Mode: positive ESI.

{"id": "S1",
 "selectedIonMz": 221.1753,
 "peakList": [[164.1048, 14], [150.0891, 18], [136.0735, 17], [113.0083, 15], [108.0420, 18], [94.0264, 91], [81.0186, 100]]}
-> Ranked ion formulas (unconfirmed): C11H25O4+, score 0.31.

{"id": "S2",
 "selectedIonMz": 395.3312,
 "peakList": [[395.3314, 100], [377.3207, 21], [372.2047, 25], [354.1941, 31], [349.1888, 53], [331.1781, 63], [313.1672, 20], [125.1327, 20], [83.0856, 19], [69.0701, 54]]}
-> Best ion formula, uncertain: C28H43O+. This spectrum alone may not be enough to confirm it.

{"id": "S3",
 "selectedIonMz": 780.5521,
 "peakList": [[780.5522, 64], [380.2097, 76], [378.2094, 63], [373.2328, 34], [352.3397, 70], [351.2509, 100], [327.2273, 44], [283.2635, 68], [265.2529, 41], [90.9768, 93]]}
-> The ion is C42H80NNaO8P+. A better scan would help confirm this.

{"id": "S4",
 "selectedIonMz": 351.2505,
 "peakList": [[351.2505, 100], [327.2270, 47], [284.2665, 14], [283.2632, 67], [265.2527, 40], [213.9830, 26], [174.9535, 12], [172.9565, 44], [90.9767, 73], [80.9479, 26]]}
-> Best ion formula, uncertain: C19H36NaO4+. A better scan would help confirm this. Some main peaks are unassigned, so the spectrum may be mixed.

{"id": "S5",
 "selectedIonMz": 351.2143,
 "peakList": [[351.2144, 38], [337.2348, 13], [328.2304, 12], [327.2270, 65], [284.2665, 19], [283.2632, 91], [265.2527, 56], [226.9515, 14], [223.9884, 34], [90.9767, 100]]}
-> The ion is C18H32NaO5+. A better scan would help confirm this. Some main peaks are unassigned, so the spectrum may be mixed.

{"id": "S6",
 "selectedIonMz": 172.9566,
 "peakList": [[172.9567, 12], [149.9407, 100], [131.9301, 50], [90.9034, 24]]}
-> Reads as inorganic or metal-containing ion. Estimated probability 0.80.

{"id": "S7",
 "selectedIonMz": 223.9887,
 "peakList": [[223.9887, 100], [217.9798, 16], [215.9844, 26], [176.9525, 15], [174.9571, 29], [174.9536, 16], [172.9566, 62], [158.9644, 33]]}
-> Reads as inorganic or metal-containing ion. Estimated probability 0.80.

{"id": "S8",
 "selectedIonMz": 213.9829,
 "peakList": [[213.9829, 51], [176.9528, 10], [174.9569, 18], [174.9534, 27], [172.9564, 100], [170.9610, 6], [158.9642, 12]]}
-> Reads as inorganic or metal-containing ion. Estimated probability 0.80.
